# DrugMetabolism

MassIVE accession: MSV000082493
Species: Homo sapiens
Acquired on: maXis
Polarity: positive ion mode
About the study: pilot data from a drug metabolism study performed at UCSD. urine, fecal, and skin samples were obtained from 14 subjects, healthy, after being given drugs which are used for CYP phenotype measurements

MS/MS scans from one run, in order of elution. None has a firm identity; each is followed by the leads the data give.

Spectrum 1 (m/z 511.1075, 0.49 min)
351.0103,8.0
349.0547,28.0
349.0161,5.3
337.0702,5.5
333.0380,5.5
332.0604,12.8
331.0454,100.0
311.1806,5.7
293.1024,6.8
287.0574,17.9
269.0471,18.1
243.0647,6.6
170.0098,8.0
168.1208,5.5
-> Tentative composition C22H23O14+.
Assigned peaks: 349.0547 = C16H13O9+; 337.0702 = C19H13O6+; 331.0454 = C16H11O8+; 293.1024 = C15H17O6+; 243.0647 = C14H11O4+

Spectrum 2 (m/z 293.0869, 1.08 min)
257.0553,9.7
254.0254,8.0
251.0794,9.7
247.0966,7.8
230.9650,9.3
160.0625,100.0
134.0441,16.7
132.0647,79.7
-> Low-mass fragments fit 132.0647 C5H10NO3+. Tentative formulas, best first: C12H13N4O5+ 0.10.

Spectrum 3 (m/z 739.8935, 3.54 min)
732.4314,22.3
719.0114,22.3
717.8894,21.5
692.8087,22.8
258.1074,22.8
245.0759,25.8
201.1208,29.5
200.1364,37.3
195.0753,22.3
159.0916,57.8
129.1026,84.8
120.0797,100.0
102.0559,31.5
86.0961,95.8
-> Low-mass fragments fit 159.0916 C10H11N2+, 102.0559 C4H8NO2+, 86.0961 C5H12N+. Commonly read as 159.0916 (tryptophan immonium), 86.0961 (leucine or isoleucine immonium), though other structures fit.

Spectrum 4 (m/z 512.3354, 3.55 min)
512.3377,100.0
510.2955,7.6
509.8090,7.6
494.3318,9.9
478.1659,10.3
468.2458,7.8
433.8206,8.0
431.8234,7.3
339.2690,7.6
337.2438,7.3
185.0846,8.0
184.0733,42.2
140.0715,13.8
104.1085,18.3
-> Tentative composition C24H51NO8P+.

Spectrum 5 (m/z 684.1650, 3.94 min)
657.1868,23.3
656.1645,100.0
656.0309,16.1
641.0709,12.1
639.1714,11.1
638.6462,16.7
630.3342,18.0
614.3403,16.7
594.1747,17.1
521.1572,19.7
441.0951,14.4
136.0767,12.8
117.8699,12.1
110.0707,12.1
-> Low-mass fragments fit 136.0767 C8H10NO+, 110.0707 C5H8N3+.

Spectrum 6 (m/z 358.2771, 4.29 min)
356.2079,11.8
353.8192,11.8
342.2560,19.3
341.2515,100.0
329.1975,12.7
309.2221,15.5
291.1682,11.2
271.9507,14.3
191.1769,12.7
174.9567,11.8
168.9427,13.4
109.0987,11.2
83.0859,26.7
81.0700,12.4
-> Tentative composition C20H40NO2S+.

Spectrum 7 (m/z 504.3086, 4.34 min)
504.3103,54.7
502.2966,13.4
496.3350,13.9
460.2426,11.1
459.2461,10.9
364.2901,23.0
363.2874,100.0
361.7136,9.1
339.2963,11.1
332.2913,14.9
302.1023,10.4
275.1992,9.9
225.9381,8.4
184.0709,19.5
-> Tentative composition C25H47NO7P+.
Assigned peaks: 504.3103 = C25H47NO7P+ precursor; 363.2874 = C23H39O3+; 275.1992 = C18H27O2+

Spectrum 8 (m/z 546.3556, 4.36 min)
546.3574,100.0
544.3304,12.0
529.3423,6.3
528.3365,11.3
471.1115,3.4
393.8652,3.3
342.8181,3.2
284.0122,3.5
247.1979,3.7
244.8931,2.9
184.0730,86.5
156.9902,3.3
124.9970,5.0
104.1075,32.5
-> Composition C28H53NO7P+; not identified further. A better scan would help confirm this.
Assigned peaks: 546.3574 = C28H53NO7P+ precursor; 184.0730 = C5H15NO4P+; 104.1075 = C5H14NO+

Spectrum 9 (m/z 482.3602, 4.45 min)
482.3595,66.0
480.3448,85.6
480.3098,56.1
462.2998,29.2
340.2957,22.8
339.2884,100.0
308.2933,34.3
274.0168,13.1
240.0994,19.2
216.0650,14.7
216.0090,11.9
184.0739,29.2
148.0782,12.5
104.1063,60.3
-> Likely the lipid LPC O-16:0 (C24H52NO6P, [M+H]+).

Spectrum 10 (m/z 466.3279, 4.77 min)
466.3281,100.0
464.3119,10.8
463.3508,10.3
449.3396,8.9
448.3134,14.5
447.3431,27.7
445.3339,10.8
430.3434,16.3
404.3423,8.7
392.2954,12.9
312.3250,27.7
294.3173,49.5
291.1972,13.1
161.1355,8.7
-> Tentative composition C23H49NO6P+. A better scan would help confirm this.

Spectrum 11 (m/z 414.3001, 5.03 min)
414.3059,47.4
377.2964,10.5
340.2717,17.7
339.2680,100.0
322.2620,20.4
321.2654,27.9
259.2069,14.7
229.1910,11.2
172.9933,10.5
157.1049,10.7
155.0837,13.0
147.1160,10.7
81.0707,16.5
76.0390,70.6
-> Tentative composition C26H40NO3+. Class: Steroids and steroid derivatives.
Assigned peaks: 339.2680 = C24H35O+ (C2H5NO2 lost); 321.2654 = C20H35NO2+•; 259.2069 = C18H27O+; 147.1160 = C11H15+; 81.0707 = C6H9+; 76.0390 = C2H6NO2+
Structure candidates for C26H41NO4 [M+H-H2O]+, most likely first: CC(CCC(=O)NCC(=O)O)C1CCC2C3CC=C4CC(O)CCC4(C)C3CCC12C (0.22); none of these (0.78)

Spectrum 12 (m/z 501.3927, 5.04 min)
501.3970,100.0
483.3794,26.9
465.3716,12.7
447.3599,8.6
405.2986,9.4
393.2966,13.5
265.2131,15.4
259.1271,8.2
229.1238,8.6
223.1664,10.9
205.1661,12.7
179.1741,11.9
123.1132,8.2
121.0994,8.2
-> Tentative composition C32H53O4+. A better scan would help confirm this.

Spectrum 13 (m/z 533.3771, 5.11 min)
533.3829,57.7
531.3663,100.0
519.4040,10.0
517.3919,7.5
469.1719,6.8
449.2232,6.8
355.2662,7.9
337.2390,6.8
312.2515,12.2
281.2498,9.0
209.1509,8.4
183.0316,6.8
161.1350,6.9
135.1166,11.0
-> Low-mass fragments fit 135.1166 C10H15+.

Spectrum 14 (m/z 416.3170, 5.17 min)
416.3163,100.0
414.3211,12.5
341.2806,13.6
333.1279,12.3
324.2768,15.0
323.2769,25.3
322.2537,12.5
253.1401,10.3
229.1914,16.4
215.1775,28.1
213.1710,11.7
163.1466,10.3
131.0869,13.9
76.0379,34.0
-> Tentative composition C26H42NO3+. A better scan would help confirm this.

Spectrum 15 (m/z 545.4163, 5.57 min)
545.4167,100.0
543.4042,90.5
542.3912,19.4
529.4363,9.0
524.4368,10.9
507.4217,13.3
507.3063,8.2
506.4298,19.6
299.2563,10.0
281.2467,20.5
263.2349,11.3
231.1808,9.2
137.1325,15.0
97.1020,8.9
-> Tentative composition C32H58NaO5+. This ion alone may not settle the call.
